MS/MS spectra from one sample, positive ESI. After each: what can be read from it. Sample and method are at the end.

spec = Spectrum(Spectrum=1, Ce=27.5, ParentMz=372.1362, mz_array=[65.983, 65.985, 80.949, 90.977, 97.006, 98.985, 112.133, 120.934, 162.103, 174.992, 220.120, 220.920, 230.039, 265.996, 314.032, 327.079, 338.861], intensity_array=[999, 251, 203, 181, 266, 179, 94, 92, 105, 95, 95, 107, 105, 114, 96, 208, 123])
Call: By mass alone: 162.103 C9H12N3+. The spectrum may be mixed. Observed at 2.4 min.

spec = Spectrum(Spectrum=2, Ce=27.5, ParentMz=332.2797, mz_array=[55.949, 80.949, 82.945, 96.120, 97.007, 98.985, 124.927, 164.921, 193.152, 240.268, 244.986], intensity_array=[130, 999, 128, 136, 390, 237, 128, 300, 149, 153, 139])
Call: Composition C18H38NO4+; not identified further. This ion alone may not settle the call. Much of the strong signal is not assigned to this ion. Observed at 2.4 min.

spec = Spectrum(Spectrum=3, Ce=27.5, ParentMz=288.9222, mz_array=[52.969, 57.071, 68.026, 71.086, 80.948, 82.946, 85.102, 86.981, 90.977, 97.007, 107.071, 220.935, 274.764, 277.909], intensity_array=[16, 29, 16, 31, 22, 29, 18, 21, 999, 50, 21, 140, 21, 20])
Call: Reads as inorganic or metal-containing ion. Observed at 2.4 min.

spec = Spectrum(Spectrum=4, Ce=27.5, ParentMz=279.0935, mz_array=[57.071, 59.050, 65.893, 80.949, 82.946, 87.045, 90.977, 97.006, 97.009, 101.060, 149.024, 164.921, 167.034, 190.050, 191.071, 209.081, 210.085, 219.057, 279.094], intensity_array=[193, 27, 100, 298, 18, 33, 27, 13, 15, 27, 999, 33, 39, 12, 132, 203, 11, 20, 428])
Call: Best ion formula, uncertain: C18H16OP+. Much of the strong signal is not assigned to this ion. The spectrum may be mixed. Observed at 2.4 min.

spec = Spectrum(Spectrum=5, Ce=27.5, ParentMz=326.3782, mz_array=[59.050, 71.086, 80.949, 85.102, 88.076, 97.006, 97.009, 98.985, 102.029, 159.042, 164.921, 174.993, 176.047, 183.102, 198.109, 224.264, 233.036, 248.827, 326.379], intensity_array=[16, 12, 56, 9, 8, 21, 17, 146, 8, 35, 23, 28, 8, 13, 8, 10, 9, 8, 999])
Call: Best ion formula, uncertain: C22H48N+. This spectrum alone may not be enough to confirm it. Observed at 2.4 min.

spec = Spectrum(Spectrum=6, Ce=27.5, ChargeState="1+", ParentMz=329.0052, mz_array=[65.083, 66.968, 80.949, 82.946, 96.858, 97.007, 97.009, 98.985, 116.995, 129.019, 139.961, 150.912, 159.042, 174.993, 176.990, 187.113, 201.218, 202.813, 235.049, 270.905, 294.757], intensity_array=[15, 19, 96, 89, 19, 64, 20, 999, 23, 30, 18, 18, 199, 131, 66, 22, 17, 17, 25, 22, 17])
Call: Best ion formula, uncertain: C9H19Cl3O4P+. The selected precursor is its M+2 isotope peak. Observed at 2.4 min.

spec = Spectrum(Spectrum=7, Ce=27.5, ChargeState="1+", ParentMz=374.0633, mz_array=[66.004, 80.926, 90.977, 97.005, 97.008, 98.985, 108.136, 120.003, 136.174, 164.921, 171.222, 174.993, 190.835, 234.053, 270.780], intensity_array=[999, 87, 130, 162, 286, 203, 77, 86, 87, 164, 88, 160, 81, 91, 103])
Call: Reads as inorganic or metal-containing ion. This scan alone may not settle the call. Observed at 2.4 min.

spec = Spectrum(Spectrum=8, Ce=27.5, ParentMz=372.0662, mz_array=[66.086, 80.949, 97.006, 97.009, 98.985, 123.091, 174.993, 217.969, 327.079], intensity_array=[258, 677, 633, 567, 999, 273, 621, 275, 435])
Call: Reads as inorganic or metal-containing ion. This scan alone may not settle the call. The spectrum may be mixed. Observed at 2.4 min.

spec = Spectrum(Spectrum=9, Ce=27.5, ChargeState="1+", ParentMz=468.3899, mz_array=[57.071, 71.086, 80.949, 85.102, 89.060, 90.977, 94.079, 97.005, 97.009, 107.071, 121.123, 133.086, 149.118, 151.097, 164.921, 177.113, 188.936, 195.123, 199.244, 216.923, 224.876, 232.751, 239.149, 283.176, 307.342, 317.165, 369.839, 390.205], intensity_array=[62, 59, 88, 78, 999, 47, 26, 56, 89, 57, 28, 947, 136, 31, 87, 296, 27, 78, 28, 30, 27, 28, 75, 433, 26, 26, 30, 27], label=["C4H9+", "C5H11+", "", "C6H13+", "", "", "", "", "", "C4H11O3+", "", "", "C7H17O3+", "", "", "", "", "C8H19O5+", "", "", "", "", "C10H23O6+", "C12H27O7+", "", "", "", ""])
Call: C24H54NO7+; most likely C24H50O7 as [M+NH4]+. No structure assigned. Likely class: Organooxygen compounds. Observed at 2.5 min.
Candidates for C24H50O7 [M+NH4]+, with the chance of each: Hexaethylene glycol monododecyl ether, CCCCCCCCCCCCOCCOCCOCCOCCOCCOCCO 38%; CCCCCCCCCCC(C)OCCOCCOCCOCCOCCOCCO (in silico) 5%; not listed 57%

spec = Spectrum(Spectrum=10, Ce=27.5, ChargeState="1+", ParentMz=438.3794, mz_array=[65.007, 65.935, 65.937, 80.949, 86.880, 89.060, 90.977, 97.006, 97.009, 107.071, 120.051, 133.086, 149.117, 151.097, 158.964, 164.921, 177.113, 239.149, 354.840], intensity_array=[54, 126, 757, 83, 60, 847, 67, 100, 115, 125, 55, 999, 111, 138, 63, 167, 202, 529, 76], label=["", "", "", "", "", "", "", "", "", "C4H11O3+", "", "", "C7H17O3+", "C6H15O4+", "", "", "", "C10H23O6+", ""])
Call: C23H52NO6+; most likely C23H48O6 as [M+NH4]+. No structure assigned. Likely class: Organooxygen compounds. Observed at 2.5 min.
Candidates for C23H48O6 [M+NH4]+, with the chance of each: 2-[2-[2-[2-(2-tridecoxyethoxy)ethoxy]ethoxy]ethoxy]ethanol, CCCCCCCCCCCCCOCCOCCOCCOCCOCCO 30%; CCCCCCCCCCCC(C)OCCOCCOCCOCCOCCO (in silico) 7%; not listed 63%

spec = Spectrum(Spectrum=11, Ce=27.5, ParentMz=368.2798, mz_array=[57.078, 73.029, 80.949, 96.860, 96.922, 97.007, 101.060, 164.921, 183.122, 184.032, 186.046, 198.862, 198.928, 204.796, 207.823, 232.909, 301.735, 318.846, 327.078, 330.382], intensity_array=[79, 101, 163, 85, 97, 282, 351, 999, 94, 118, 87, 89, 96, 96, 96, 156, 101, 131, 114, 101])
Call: Best ion formula, uncertain: C21H38NO4+. This scan alone may not settle the call. Much of the strong signal is not assigned to this ion. Observed at 2.5 min.

spec = Spectrum(Spectrum=12, Ce=27.5, ParentMz=482.4058, mz_array=[57.071, 65.897, 65.899, 71.086, 80.949, 89.060, 90.977, 97.006, 97.009, 107.071, 133.086, 149.118, 164.921, 177.112, 209.905, 220.935, 229.748, 239.148, 250.800, 278.893, 283.176, 288.923, 299.174, 306.679, 306.853, 308.774, 343.089, 411.401], intensity_array=[96, 548, 258, 89, 120, 999, 130, 231, 103, 127, 893, 126, 84, 240, 63, 159, 62, 108, 62, 65, 241, 90, 61, 64, 159, 73, 64, 71], label=["C4H9+", "", "", "C5H11+", "", "", "", "", "", "C4H11O3+", "", "C7H17O3+", "", "", "", "", "", "", "", "", "C12H27O7+", "", "", "", "", "", "", ""])
Call: C25H56NO7+; most likely C25H52O7 as [M+NH4]+. No structure assigned. This scan alone may not settle the call. Observed at 2.5 min.
Candidates for C25H52O7 [M+NH4]+, with the chance of each: CCCCCCCCCCCCCOCCOCCOCCOCCOCCOCCO 21%; CCCCCCCCCCCC(C)OCCOCCOCCOCCOCCOCCO (in silico) 5%; not listed 74%

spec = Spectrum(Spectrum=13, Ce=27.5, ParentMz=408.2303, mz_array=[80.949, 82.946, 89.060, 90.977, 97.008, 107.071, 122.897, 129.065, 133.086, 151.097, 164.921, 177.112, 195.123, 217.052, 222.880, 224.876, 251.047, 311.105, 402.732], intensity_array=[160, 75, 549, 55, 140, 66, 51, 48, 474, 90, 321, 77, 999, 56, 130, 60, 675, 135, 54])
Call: By mass alone: 133.086 C6H13O3+, 107.071 C4H11O3+, 89.060 C4H9O2+. Often a marker: 133.086 (polyethylene glycol unit), 89.060 (polyethylene glycol unit); isomers are possible. The spectrum may be mixed. Observed at 2.5 min.

spec = Spectrum(Spectrum=14, Ce=27.5, ChargeState="1+", ParentMz=502.3744, mz_array=[57.071, 71.086, 79.882, 80.948, 85.102, 87.045, 87.081, 89.060, 90.977, 97.007, 107.071, 121.065, 133.086, 133.169, 147.081, 149.096, 149.118, 165.091, 177.113, 191.107, 209.118, 220.935, 247.206, 259.972, 291.232, 347.428, 359.206, 485.348], intensity_array=[171, 542, 44, 48, 237, 125, 54, 999, 74, 147, 95, 477, 946, 45, 123, 79, 207, 568, 264, 46, 203, 64, 376, 44, 459, 55, 278, 63], label=["C4H9+", "C5H11+", "", "", "C6H13+", "C4H7O2+", "C5H11O+", "", "", "", "C4H11O3+", "C8H9O+", "", "", "C10H11O+", "C10H13O+", "C7H17O3+", "C10H13O2+", "", "C12H15O2+", "C12H17O3+", "", "C17H27O+", "", "", "", "", "C27H49O7+"])
Call: [M+NH4]+ of C27H48O7; a weak lead is CCCCCCCCCc1ccc(OCCOCCOCCOCCOCCOCCO)cc1 or something close to it. Likely class: Phenol ethers. Observed at 2.5 min.
Candidates for C27H48O7 [M+NH4]+, with the chance of each: CCCCCCCCCc1ccc(OCCOCCOCCOCCOCCOCCO)cc1 41%; CCCCCCC(C)(C)c1ccc(OCCOCCOCCOCCOCCOCCO)cc1 15%; CCCCCCCCCc1ccccc1OCCOCCOCCOCCOCCOCCO 5%; not listed 39%

spec = Spectrum(Spectrum=15, Ce=27.5, ChargeState="1+", ParentMz=526.4318, mz_array=[68.905, 80.949, 85.102, 89.060, 97.007, 103.040, 133.086, 149.117, 164.921, 172.842, 177.113, 183.978, 191.991, 283.176, 327.201, 351.365, 490.029], intensity_array=[67, 237, 90, 999, 238, 70, 945, 121, 96, 66, 209, 64, 65, 87, 181, 72, 78], label=["", "", "C6H13+", "", "", "C4H7O3+", "", "C7H17O3+", "", "", "", "", "", "C12H27O7+", "", "C24H47O+", ""])
Call: C27H60NO8+; most likely C27H56O8 as [M+NH4]+. No structure assigned. Likely class: Organooxygen compounds. Observed at 2.5 min.
Candidates for C27H56O8 [M+NH4]+, with the chance of each: CCCCCCCCCCCCCOCCOCCOCCOCCOCCOCCOCCO 27%; CC(C)CCCCCCCCCCOCCOCCOCCOCCOCCOCCOCCO 7%; CCCCCCCCCCCC(C)OCCOCCOCCOCCOCCOCCOCCO (in silico) 4%; not listed 62%

spec = Spectrum(Spectrum=16, Ce=27.5, ParentMz=546.4007, mz_array=[57.071, 71.086, 80.948, 80.995, 87.045, 87.937, 89.060, 90.977, 97.007, 121.065, 133.086, 164.921, 165.091, 216.923, 233.740, 291.233, 528.442], intensity_array=[268, 403, 586, 221, 227, 232, 898, 258, 718, 316, 999, 270, 388, 320, 241, 385, 243], label=["C4H9+", "C5H11+", "", "", "C4H7O2+", "", "", "", "", "C8H9O+", "", "", "C10H13O2+", "", "", "C19H31O2+", ""])
Call: C29H56NO8+; most likely C29H52O8 as [M+NH4]+. No structure assigned. Likely class: Phenol ethers. Observed at 2.5 min.
Candidates for C29H52O8 [M+NH4]+, with the chance of each: CCCCCCCCCc1ccc(OCCOCCOCCOCCOCCOCCOCCO)cc1 39%; CC(C)CCCCCCc1ccc(OCCOCCOCCOCCOCCOCCOCCO)cc1 5%; not listed 56%

spec = Spectrum(Spectrum=17, Ce=27.5, ParentMz=283.2633, mz_array=[57.071, 67.055, 69.071, 80.948, 81.071, 83.086, 85.102, 89.060, 93.071, 95.086, 97.006, 97.009, 97.102, 107.086, 109.102, 114.962, 121.102, 123.117, 133.086, 135.117, 149.133, 164.921, 171.024, 222.880, 224.876, 247.243, 265.180, 283.264], intensity_array=[61, 94, 193, 229, 187, 157, 68, 178, 57, 273, 110, 86, 103, 117, 217, 119, 85, 75, 96, 116, 104, 999, 122, 78, 79, 56, 85, 613], label=["C4H9+", "C5H7+", "C5H9+", "", "C6H9+", "C6H11+", "C6H13+", "", "C7H9+", "C7H11+", "", "", "C7H13+", "C8H11+", "C8H13+", "", "C9H13+", "C9H15+", "", "C10H15+", "C11H17+", "", "", "", "", "C18H31+", "", "precursor"])
Call: C18H35O2+; most likely C18H34O2 as [M+H]+. No structure assigned. Observed at 2.5 min.

spec = Spectrum(Spectrum=18, Ce=27.5, ChargeState="1+", ParentMz=458.3479, mz_array=[57.071, 69.071, 71.086, 80.948, 85.102, 87.045, 87.081, 89.060, 90.977, 97.007, 107.071, 121.065, 128.954, 133.086, 139.076, 147.081, 149.096, 149.118, 164.920, 165.091, 177.112, 209.118, 227.128, 247.206, 271.155, 291.232, 315.181, 441.321], intensity_array=[214, 37, 567, 74, 347, 41, 68, 865, 60, 79, 97, 611, 34, 999, 41, 91, 55, 96, 36, 748, 162, 316, 102, 238, 44, 380, 661, 59], label=["C4H9+", "", "C5H11+", "", "C6H13+", "C4H7O2+", "C5H11O+", "", "", "", "C4H11O3+", "C8H9O+", "", "", "C8H11O2+", "C10H11O+", "C10H13O+", "C7H17O3+", "", "C10H13O2+", "", "C12H17O3+", "C12H19O4+", "C17H27O+", "C14H23O5+", "", "C16H27O6+", ""])
Call: [M+NH4]+ of C25H44O6; a weak lead is CCCCCCCCCc1ccc(OCCOCCOCCOCCOCCO)cc1 or something close to it. Observed at 2.6 min.
Candidates for C25H44O6 [M+NH4]+, with the chance of each: CCCCCCCCCc1ccc(OCCOCCOCCOCCOCCO)cc1 17%; CCCCCCC(C)(C)c1ccc(OCCOCCOCCOCCOCCO)cc1 13%; not listed 70%

spec = Spectrum(Spectrum=19, Ce=27.5, ParentMz=364.3423, mz_array=[59.973, 71.086, 72.978, 73.029, 80.949, 82.946, 89.060, 90.977, 97.007, 107.071, 108.000, 133.086, 139.136, 151.097, 164.921, 172.195, 180.895, 196.127, 216.826, 230.273, 251.047, 252.051, 271.173, 306.852, 338.412], intensity_array=[51, 85, 63, 82, 144, 97, 628, 352, 213, 71, 65, 241, 58, 999, 360, 63, 66, 80, 53, 67, 74, 89, 72, 424, 55], label=["", "C5H11+", "", "C3H5O2+", "", "", "", "", "", "C4H11O3+", "", "", "", "C6H15O4+", "", "", "", "", "", "", "", "", "", "", ""])
Call: [M+NH4]+ of C20H42O4; a weak lead is 2-[2-(2-tetradecoxyethoxy)ethoxy]ethanol, CCCCCCCCCCCCCCOCCOCCOCCO or something close to it. Observed at 2.6 min.
Candidates for C20H42O4 [M+NH4]+, with the chance of each: 2-[2-(2-tetradecoxyethoxy)ethoxy]ethanol, CCCCCCCCCCCCCCOCCOCCOCCO 58%; not listed 42%

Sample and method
Organism: Homo sapiens
Mass spectrometer: Thermo Q Exactive Orbitrap
Preparation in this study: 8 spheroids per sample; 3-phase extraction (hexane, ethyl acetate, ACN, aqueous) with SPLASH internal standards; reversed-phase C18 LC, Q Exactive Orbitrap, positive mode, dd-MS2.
Treatment: adipogenic differentiation cocktail
Extract: hexane phase
Time: day 12
Method: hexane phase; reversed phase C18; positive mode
Strain: TERT-hWA
Material: Adipocyte spheroids
Project: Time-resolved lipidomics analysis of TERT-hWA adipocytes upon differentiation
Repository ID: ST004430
